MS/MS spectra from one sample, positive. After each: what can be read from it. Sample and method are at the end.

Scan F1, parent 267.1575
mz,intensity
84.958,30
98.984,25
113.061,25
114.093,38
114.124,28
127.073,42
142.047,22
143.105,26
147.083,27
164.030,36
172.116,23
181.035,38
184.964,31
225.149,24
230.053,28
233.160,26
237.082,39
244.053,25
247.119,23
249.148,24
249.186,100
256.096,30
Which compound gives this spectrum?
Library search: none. No formula scored well. Precursor loses H2O to 249.148. By mass alone: 114.093 C6H12NO+. RT 3.1 min.

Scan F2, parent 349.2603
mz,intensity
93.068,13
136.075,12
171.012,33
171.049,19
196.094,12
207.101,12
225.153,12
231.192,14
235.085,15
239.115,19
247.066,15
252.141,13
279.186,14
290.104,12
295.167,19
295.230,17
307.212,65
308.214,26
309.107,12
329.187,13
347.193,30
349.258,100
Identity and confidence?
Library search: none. No formula scored well. Precursor loses C3H6 to 307.212, 3 H2O to 295.230. RT 3.1 min.

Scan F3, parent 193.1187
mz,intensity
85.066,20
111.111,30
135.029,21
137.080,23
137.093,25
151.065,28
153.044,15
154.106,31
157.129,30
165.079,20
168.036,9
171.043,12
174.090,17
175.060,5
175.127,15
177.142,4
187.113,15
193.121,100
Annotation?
Best ion formula, uncertain: C10H18NaO2+. This ion alone may not settle the call. Much of the strong signal is not assigned to this ion. RT 3.2 min.

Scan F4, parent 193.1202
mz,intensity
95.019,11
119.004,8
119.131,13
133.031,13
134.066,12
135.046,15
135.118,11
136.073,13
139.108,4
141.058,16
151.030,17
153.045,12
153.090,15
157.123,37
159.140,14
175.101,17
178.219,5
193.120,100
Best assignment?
Ion formula C10H18NaO2+; adduct and structure open. This ion alone may not settle the call. RT 3.2 min.

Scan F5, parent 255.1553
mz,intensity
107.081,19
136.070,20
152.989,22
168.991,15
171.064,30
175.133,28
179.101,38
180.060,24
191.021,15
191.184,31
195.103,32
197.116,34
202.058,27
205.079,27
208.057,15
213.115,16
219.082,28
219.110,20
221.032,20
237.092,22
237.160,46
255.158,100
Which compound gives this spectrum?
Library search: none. No formula scored well. RT 3.2 min.

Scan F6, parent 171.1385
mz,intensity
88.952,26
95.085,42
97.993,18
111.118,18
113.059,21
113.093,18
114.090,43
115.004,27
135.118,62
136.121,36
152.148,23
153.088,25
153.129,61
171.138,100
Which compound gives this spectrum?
[M+H]+ of C10H18O2; a weak lead is gamma-Decalactone, CCCCCCC1CCC(=O)O1 or something close to it. RT 3.2 min.

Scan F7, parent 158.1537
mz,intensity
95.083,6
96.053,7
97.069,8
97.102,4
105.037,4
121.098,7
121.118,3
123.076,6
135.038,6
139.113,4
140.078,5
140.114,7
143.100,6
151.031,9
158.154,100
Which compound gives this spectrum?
Best ion formula, uncertain: C9H20NO+. This scan alone may not settle the call. RT 3.2 min.

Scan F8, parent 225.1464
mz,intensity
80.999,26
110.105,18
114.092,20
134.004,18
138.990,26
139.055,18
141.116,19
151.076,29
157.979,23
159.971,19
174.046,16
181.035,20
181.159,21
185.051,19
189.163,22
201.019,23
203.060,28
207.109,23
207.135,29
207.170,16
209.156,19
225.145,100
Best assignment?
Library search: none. No formula scored well. Precursor loses H2O to 207.135. RT 3.3 min.

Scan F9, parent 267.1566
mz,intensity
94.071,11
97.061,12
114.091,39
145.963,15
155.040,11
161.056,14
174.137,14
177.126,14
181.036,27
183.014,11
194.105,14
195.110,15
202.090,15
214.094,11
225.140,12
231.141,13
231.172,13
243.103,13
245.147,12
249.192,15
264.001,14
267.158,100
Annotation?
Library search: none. No formula scored well. RT 3.3 min.

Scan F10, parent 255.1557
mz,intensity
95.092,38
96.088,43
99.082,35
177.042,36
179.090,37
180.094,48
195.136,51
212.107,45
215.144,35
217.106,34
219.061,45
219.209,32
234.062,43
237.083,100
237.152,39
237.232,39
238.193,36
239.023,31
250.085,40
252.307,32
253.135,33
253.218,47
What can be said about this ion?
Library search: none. No formula scored well. Precursor loses C2H4O2 to 195.136. RT 3.3 min.

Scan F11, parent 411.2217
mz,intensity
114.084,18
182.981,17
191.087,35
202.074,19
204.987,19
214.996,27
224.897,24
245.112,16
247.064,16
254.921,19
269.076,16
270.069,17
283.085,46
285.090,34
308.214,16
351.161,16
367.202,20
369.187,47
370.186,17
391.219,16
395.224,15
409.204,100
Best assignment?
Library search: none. No formula scored well. Precursor loses HF to 391.219. RT 3.3 min.

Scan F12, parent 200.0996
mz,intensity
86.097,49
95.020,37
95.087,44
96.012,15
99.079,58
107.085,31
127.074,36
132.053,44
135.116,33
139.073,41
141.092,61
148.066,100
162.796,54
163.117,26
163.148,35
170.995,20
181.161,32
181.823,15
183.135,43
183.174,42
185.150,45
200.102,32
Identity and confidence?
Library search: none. No formula scored well. RT 3.4 min.

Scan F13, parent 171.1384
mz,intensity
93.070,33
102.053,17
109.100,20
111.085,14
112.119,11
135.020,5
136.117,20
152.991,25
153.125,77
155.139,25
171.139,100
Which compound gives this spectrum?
Likely formula C10H18O2 ([M+H]+, ion C10H19O2+). RT 3.4 min.

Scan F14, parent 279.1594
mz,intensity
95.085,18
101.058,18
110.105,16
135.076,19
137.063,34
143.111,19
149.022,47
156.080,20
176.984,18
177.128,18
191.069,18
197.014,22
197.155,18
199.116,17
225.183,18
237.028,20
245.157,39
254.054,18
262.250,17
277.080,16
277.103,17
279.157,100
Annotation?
Best ion formula, uncertain: C16H23O4+. Much of the strong signal is not assigned to this ion. RT 3.4 min.

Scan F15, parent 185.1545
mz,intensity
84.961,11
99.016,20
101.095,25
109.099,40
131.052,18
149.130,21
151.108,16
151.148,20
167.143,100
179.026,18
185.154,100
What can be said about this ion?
[M+H]+ of C11H20O2; a weak lead is gamma-Undecalactone, CCCCCCCC1CCC(=O)O1 or something close to it. RT 3.4 min.

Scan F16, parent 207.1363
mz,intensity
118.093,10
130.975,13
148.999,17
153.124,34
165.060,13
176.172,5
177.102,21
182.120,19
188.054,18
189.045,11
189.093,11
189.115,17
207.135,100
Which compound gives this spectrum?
Ion formula C11H20NaO2+; adduct and structure open. This ion alone may not settle the call. RT 3.4 min.

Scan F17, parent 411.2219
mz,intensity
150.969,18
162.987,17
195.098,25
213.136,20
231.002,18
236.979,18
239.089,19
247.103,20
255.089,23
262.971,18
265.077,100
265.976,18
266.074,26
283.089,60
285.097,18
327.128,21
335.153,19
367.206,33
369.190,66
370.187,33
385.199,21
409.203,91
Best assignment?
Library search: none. No formula scored well. RT 3.4 min.

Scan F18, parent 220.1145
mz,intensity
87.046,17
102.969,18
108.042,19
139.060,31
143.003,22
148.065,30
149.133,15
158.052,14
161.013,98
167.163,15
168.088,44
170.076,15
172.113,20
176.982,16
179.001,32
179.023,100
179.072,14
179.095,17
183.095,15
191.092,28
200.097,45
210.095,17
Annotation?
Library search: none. No formula scored well. Precursor loses CH4S to 172.113. By mass alone: 87.046 C4H7O2+. RT 3.5 min.

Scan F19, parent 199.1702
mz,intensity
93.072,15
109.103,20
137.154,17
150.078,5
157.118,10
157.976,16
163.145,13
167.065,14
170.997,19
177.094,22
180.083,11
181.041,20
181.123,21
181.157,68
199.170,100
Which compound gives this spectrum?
Best ion formula, uncertain: C12H23O2+. This scan alone may not settle the call. RT 3.5 min.

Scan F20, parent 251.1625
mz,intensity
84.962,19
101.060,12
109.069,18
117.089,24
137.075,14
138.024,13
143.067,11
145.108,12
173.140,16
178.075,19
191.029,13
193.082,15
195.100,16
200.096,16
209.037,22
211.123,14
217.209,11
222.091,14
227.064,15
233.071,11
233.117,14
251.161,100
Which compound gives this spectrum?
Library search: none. No formula scored well. Precursor loses C4H8 to 195.100. RT 3.6 min.

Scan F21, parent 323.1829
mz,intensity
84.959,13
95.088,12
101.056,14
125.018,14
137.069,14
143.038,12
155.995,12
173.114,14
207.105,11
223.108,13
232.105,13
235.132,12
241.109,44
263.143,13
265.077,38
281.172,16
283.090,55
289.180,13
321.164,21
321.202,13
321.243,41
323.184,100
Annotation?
Best ion formula, uncertain: C18H27O5+. This spectrum alone may not be enough to confirm it. Much of the strong signal is not assigned to this ion. RT 3.6 min.

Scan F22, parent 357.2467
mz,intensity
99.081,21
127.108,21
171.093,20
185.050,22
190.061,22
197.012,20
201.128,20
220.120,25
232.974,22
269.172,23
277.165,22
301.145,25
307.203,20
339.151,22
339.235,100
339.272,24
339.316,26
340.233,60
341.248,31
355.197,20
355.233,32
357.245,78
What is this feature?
Best ion formula, uncertain: C23H33O3+. This scan alone may not settle the call. Much of the strong signal is not assigned to this ion. RT 3.6 min.

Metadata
MS platform: maXis
Sample: run type: blank; method: C18 reverse phase, ESI positive, maXis
Data set: Shiseido skin samples
